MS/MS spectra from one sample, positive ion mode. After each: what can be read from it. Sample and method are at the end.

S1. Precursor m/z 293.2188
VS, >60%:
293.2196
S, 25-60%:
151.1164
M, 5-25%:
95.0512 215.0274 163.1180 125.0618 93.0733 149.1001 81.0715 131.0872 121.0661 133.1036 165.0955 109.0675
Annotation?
By mass alone: 81.0715 C6H9+. Eluted at 296 s.

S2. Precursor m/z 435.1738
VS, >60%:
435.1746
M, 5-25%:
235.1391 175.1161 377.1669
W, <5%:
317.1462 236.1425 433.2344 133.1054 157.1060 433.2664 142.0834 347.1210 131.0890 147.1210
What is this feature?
Tentative formulas, best first: C25H27N2O3S+ (score 0.11, explains 83%). Eluted at 286 s.

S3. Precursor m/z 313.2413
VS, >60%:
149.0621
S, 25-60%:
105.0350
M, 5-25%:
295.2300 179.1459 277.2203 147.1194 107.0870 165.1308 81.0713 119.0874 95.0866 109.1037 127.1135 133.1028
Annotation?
Composition C18H33O4+; not identified further. This scan alone may not settle the call. Some main peaks are unassigned, so the spectrum may be mixed. Eluted at 354 s.

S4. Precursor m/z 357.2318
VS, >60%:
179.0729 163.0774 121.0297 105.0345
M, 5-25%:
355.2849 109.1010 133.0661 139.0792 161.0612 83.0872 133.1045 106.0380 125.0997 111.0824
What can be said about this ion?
By mass alone: 111.0824 C7H11O+, 83.0872 C6H11+. Eluted at 355 s.

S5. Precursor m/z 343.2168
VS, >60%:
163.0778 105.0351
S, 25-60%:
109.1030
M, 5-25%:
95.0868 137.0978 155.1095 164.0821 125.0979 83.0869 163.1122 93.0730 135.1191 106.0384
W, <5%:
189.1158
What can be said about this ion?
By mass alone: 125.0979 C8H13O+, 109.1030 C8H13+, 95.0868 C7H11+, 83.0869 C6H11+. Eluted at 350 s.

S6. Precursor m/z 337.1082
VS, >60%:
337.1083 [C18H18NaO5+ precursor]
S, 25-60%:
105.0344 [C7H5O+ benzoyl]
M, 5-25%:
149.0611 [C9H9O2+ from *CCOC(=O)c1ccccc1] 215.0242 197.0145 150.0642 179.0033
W, <5%:
106.0382 216.0284 285.0671 95.0500 [C6H7O+] 160.9930 198.0176 151.0663
Identity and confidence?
[M+Na]+ of C18H18O5, probably Diethylene glycol dibenzoate, O=C(OCCOCCOC(=O)c1ccccc1)c1ccccc1. Class: Benzene and substituted derivatives. Eluted at 360 s.
Candidates for C18H18O5 [M+Na]+, with the chance of each: Diethylene glycol dibenzoate, O=C(OCCOCCOC(=O)c1ccccc1)c1ccccc1: 0.88 | something else: 0.12

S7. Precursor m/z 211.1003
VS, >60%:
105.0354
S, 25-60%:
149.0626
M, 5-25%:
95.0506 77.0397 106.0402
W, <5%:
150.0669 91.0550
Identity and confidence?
Tentative formulas, best first: C8H19O4S+ (score 0.38, explains 94%). Eluted at 344 s.

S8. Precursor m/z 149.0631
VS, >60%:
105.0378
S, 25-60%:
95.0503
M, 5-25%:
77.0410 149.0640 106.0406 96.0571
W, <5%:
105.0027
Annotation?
Tentative formulas, best first: C6H13O2S+ (score 0.72, explains 81%). Under C6H13O2S+: fragments: 105.0378 C4H9OS+, 95.0503 C6H7O+, 77.0410 C3H9S+. Eluted at 320 s.

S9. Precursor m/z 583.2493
VS, >60%:
583.2498 [C33H35N4O6+ precursor] 523.2274 [C32H31N2O5+]
S, 25-60%:
463.2056 [C30H27N2O3+] 201.1323
M, 5-25%:
143.0887 524.2280 403.1826 343.1620 464.2078 581.3741 283.1393 [C12H19N4O4+] 159.1217 183.1214 267.1618
What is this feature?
Tentative composition C33H35N4O6+. This scan alone may not settle the call. Eluted at 304 s.

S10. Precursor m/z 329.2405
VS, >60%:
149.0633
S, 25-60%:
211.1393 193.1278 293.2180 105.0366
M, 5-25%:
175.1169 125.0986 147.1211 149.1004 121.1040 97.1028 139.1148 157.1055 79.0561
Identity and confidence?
Neutral losses: 2 H2O to 293.2180. By mass alone: 97.1028 C7H13+, 79.0561 C6H7+. Eluted at 299 s.

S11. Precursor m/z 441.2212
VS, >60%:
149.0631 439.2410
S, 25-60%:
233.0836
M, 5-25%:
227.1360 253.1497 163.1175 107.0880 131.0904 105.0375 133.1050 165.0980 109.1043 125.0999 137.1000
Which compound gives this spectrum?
Unknown. Eluted at 303 s.

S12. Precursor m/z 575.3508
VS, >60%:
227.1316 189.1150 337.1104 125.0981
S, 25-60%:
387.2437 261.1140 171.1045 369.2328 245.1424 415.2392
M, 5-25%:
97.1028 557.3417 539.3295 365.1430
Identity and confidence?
Neutral losses: H2O to 557.3417, 2 H2O to 539.3295. By mass alone: 125.0981 C8H13O+, 97.1028 C7H13+. Tentative formulas, best first: C35H47N2O5+ (score 0.42, explains 94%). Eluted at 344 s.

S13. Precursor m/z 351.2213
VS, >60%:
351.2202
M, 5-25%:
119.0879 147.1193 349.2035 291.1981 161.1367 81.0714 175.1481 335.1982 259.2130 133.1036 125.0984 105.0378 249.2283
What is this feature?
Composition C20H31O5+; not identified further. This scan alone may not settle the call. Eluted at 330 s.

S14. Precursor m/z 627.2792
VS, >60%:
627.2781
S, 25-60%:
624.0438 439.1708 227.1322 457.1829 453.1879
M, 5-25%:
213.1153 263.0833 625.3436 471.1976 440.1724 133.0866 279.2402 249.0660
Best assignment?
Tentative composition C29H48KO12+. Another ion of the same compound would help confirm this. Eluted at 338 s.

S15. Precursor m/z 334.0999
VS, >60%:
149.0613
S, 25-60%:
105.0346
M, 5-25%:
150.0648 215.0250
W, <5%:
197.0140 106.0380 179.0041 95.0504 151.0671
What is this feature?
Unassigned. Eluted at 361 s.

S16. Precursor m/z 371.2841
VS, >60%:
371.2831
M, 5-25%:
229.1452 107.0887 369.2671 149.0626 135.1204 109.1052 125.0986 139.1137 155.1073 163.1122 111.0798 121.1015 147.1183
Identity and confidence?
Tentative composition C21H39O5+. This scan alone may not settle the call. Eluted at 333 s.

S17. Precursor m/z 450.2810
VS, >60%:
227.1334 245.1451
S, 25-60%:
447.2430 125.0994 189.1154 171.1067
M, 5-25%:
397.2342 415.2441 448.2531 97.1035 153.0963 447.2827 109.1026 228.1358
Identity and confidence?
Neutral losses: H2O + NH3 to 415.2441. By mass alone: 109.1026 C8H13+. Eluted at 294 s.

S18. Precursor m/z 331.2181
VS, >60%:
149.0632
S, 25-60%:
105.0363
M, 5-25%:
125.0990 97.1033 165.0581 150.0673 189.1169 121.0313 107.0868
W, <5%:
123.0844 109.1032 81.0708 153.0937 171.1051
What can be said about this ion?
By mass alone: 107.0868 C8H11+, 97.1033 C7H13+. Eluted at 317 s.

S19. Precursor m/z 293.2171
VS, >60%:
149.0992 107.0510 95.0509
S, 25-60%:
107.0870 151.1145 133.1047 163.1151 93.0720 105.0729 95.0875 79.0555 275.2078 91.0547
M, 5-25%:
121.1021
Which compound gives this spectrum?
Neutral losses: H2O to 275.2078. By mass alone: 79.0555 C6H7+. Eluted at 326 s.

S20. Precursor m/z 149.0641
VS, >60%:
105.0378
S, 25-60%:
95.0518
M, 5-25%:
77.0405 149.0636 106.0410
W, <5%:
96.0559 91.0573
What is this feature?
Tentative formulas, best first: C6H13O2S+ (score 0.28, explains 67%). Eluted at 286 s.

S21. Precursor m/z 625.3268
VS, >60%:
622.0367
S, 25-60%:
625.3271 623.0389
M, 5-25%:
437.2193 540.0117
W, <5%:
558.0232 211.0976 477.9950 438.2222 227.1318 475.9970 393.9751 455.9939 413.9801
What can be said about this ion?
Tentative composition C30H50NaO12+. This scan alone may not settle the call. Some main peaks are unassigned, so the spectrum may be mixed. Eluted at 350 s.

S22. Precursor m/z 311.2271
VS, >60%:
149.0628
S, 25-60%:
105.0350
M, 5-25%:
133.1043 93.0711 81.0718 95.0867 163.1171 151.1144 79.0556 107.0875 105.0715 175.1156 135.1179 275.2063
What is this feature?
By mass alone: 135.1179 C10H15+, 107.0875 C8H11+, 95.0867 C7H11+, 93.0711 C7H9+, 81.0718 C6H9+, 79.0556 C6H7+. Eluted at 330 s.

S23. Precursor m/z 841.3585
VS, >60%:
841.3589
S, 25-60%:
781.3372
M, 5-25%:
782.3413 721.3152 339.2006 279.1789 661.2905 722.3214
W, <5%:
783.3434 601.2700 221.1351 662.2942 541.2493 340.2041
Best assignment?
Neutral losses: C2H4O2 to 781.3372, C6H12O6 to 661.2905. Eluted at 341 s.

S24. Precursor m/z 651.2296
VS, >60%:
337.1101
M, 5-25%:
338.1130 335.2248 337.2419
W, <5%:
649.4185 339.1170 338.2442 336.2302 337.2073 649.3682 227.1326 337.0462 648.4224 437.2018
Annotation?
Tentative formulas, best first: C35H41O8P2+ (score 0.11, explains 87%). Eluted at 346 s.

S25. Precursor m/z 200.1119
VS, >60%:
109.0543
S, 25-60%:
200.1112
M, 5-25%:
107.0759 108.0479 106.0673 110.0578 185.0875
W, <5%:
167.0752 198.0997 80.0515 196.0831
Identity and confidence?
Tentative formulas, best first: C10H18NOS+ (score 0.43, explains 69%). Eluted at 306 s.

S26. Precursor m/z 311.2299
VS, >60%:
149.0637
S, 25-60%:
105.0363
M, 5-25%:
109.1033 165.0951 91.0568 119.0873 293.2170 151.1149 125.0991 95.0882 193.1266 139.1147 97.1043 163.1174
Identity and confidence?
Neutral losses: H2O to 293.2170. Eluted at 297 s.

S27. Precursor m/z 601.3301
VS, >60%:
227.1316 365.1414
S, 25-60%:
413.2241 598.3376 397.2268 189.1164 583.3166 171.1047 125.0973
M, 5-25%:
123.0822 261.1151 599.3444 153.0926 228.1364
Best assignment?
Tentative composition C30H49O12+. This scan alone may not settle the call. Eluted at 342 s.

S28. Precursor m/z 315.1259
VS, >60%:
149.0616 [C9H9O2+]
S, 25-60%:
105.0345 [C7H5O+]
M, 5-25%:
150.0647
W, <5%:
106.0381 95.0500
Which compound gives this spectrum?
[M+H]+ of C18H18O5; probably Diethylene glycol dibenzoate, O=C(OCCOCCOC(=O)c1ccccc1)c1ccccc1 or a near isomer. Eluted at 360 s.
Candidates for C18H18O5 [M+H]+, with the chance of each: Diethylene glycol dibenzoate, O=C(OCCOCCOC(=O)c1ccccc1)c1ccccc1: 0.45 | something else: 0.55

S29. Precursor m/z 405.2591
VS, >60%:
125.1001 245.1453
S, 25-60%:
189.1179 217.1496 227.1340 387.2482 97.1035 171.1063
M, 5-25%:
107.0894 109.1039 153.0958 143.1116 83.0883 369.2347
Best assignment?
Neutral losses: H2O to 387.2482. Eluted at 283 s.

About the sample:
Species: Homo sapiens
Mass spectrometer: maXis
Preparation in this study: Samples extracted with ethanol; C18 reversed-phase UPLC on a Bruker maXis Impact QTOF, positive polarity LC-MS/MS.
Clinical group: healthy late preterm infant
Method: C18 RP-UPLC maXis Impact positive mode
Material: oral cavity swab
Accession: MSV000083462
